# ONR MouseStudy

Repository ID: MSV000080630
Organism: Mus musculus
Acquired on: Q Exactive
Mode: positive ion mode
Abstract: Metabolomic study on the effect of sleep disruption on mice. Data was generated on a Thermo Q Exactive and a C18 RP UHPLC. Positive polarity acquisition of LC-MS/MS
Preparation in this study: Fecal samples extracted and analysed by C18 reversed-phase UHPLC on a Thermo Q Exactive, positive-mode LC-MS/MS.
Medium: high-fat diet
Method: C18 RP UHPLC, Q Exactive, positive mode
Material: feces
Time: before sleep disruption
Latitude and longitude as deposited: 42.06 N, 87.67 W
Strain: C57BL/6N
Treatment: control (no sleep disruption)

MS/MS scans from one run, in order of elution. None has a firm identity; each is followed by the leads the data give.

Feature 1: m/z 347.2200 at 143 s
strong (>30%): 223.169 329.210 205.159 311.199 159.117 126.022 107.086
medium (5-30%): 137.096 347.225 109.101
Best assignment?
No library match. No formula scored well. Neutral losses: H2O to 329.210, 2 H2O to 311.199. By mass alone: 159.117 C12H15+, 109.101 C8H13+, 107.086 C8H11+.

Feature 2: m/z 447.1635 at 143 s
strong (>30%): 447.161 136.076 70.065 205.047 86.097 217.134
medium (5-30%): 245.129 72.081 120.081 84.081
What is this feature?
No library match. No formula scored well. By mass alone: 120.081 C8H10N+, 86.097 C5H12N+, 84.081 C5H10N+, 72.081 C4H10N+, 70.065 C4H8N+. Possible markers: 120.081 (phenylalanine immonium), 86.097 (leucine or isoleucine immonium), 84.081 (lysine or pipecolate immonium).

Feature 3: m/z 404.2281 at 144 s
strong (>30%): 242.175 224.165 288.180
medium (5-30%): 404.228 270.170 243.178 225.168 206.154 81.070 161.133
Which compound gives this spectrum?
Likely formula C19H33NO8 ([M+H]+, ion C19H34NO8+). Estimated probability 0.84.
Annotated peaks: 404.228: precursor; 288.180: C14H26NO5+; 270.170: C14H24NO4+; 242.175: C13H24NO3+; 224.165: C13H22NO2+; 206.154: C13H20NO+; 161.133: C12H17+; 81.070: C6H9+

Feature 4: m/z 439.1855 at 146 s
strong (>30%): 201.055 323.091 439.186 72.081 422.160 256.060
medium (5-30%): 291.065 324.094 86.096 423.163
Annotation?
Likely formula C24H26N2O6 ([M+H]+, ion C24H27N2O6+). Estimated probability 0.86.
Annotated peaks: 439.186: precursor; 422.160: C24H24NO6+ loss of NH3; 323.091: C19H15O5+; 291.065: C18H11O4+; 256.060: C14H10NO4+; 201.055: C12H9O3+; 86.096: C5H12N+; 72.081: C4H10N+

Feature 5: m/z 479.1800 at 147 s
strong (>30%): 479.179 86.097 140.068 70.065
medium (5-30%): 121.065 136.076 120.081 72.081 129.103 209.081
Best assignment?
Tentative composition C24H28N2NaO7+. Another ion of the same compound would help confirm this. Estimated probability 0.66.
Annotated peaks: 479.179: precursor; 209.081: C11H13O4+; 140.068: C5H11NNaO2+; 136.076: C8H10NO+; 129.103: C6H13N2O+; 121.065: C8H9O+; 120.081: C8H10N+; 86.097: C5H12N+; 72.081: C4H10N+; 70.065: C4H8N+

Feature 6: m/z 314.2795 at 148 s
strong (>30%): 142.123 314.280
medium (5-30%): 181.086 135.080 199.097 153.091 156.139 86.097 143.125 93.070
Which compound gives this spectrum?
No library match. Tentative formulas, best first: C17H36N3O2+ (score 0.09, explains 74%). By mass alone: 93.070 C7H9+, 86.097 C5H12N+.

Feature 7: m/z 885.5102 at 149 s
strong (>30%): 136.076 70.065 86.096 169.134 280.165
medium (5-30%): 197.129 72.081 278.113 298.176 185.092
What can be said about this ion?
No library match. No formula scored well. By mass alone: 86.096 C5H12N+, 72.081 C4H10N+, 70.065 C4H8N+. Possible markers: 86.096 (leucine or isoleucine immonium), 70.065 (proline immonium).

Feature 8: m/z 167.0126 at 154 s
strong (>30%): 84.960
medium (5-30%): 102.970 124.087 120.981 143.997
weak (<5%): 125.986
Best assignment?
Reads as calcium adduct ion (CaC5H7N2O2+). Estimated probability 0.89.
